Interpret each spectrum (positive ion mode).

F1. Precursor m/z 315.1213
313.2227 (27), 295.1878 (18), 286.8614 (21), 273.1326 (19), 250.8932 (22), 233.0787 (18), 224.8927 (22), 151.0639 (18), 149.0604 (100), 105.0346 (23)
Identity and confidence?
Ion formula probably C18H19O5+. This scan alone may not settle the call. Some main peaks are unassigned, so the spectrum may be mixed. Elutes at 1.7 min.

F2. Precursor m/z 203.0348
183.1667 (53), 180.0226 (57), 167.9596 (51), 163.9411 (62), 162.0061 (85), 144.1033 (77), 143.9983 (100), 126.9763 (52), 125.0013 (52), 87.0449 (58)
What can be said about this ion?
Unknown. Elutes at 1.9 min.

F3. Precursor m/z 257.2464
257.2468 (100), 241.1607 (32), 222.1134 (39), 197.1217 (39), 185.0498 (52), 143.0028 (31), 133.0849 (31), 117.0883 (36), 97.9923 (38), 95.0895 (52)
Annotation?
Ion formula probably C16H33O2+. This scan alone may not settle the call. Some main peaks are unassigned, so the spectrum may be mixed. Elutes at 1.6 min.

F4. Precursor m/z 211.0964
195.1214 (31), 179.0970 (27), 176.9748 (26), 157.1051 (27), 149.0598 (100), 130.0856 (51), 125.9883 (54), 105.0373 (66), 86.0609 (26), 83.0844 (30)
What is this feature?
Ion formula probably C11H15O4+. Some main peaks are unassigned, so the spectrum may be mixed. Elutes at 1.7 min.

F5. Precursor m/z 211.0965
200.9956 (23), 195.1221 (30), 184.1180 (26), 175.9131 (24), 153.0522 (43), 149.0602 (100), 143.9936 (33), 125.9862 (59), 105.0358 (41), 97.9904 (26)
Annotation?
Ion formula probably C11H15O4+. This scan alone may not settle the call. Some main peaks are unassigned, so the spectrum may be mixed. Elutes at 1.6 min.

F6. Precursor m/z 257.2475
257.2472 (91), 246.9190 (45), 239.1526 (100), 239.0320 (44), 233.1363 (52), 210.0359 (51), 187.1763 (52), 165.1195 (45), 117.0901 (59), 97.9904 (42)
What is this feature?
Ion formula probably C16H33O2+. This scan alone may not settle the call. Some main peaks are unassigned, so the spectrum may be mixed. Elutes at 1.6 min.

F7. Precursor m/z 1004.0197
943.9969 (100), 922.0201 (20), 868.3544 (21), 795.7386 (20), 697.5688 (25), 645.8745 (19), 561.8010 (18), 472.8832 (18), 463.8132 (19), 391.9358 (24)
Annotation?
Losses from the precursor: C2H4O2 to 943.9969. Elutes at 1.7 min.

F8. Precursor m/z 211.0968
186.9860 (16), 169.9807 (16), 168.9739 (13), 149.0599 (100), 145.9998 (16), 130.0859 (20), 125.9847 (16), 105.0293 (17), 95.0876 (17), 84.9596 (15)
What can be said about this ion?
Ion formula probably C11H15O4+. This scan alone may not settle the call. Some main peaks are unassigned, so the spectrum may be mixed. Elutes at 1.8 min.

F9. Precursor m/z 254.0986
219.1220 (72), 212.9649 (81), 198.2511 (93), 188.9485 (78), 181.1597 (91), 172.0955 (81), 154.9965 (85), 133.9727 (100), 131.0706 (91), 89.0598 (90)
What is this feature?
Small ions: 89.0598 C4H9O2+. Elutes at 1.8 min.

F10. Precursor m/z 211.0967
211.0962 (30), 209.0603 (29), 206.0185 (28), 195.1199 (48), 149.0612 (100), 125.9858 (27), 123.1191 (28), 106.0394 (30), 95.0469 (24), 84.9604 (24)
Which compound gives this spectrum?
Ion formula probably C11H15O4+. Some main peaks are unassigned, so the spectrum may be mixed. Elutes at 1.7 min.

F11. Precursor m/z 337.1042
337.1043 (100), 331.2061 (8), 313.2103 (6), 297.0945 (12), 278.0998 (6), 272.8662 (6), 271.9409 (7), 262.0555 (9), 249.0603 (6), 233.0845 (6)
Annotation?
Ion formula probably C18H18NaO5+. Another ion of the same compound would help confirm this. Elutes at 1.5 min.

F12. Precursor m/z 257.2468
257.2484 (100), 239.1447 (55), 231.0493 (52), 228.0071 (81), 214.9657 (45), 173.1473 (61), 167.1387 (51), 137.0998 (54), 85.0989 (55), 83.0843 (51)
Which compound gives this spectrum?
Ion formula probably C16H33O2+. This scan alone may not settle the call. Some main peaks are unassigned, so the spectrum may be mixed. Elutes at 1.8 min.

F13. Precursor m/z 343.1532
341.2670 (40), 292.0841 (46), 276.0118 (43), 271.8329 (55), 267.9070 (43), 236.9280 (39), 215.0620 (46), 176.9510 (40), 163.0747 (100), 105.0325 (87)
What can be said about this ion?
Ion formula probably C20H23O5+. This scan alone may not settle the call. Some main peaks are unassigned, so the spectrum may be mixed. Elutes at 1.6 min.

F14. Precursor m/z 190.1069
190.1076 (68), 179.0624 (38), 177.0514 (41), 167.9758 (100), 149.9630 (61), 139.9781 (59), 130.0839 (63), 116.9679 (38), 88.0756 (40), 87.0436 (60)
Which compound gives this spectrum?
Ion formula probably C8H16NO4+. This scan alone may not settle the call. Some main peaks are unassigned, so the spectrum may be mixed. Elutes at 1.7 min.

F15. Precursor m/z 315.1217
291.9584 (11), 291.0216 (12), 273.0636 (12), 250.9688 (16), 238.0188 (15), 229.0742 (16), 180.0162 (12), 149.0606 (100, C9H9O2+), 126.9182 (13), 105.0334 (13, C7H5O+)
Best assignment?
C18H19O5+; most likely C18H18O5 as [M+H]+. No structure assigned. This scan alone may not settle the call. Elutes at 1.7 min.
Ranked candidates for C18H18O5 [M+H]+: Diethylene glycol dibenzoate, O=C(OCCOCCOC(=O)c1ccccc1)c1ccccc1 0.22; COc1ccc2c(c1)OC1c3cc(OC)c(OC)cc3OCC21 0.03; none of these 0.75

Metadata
Source: Homo sapiens
MS platform: maXis (Bruker Daltonics maXis series)
Preparation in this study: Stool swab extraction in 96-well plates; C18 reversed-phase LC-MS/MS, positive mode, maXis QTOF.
Material: human stool
Project: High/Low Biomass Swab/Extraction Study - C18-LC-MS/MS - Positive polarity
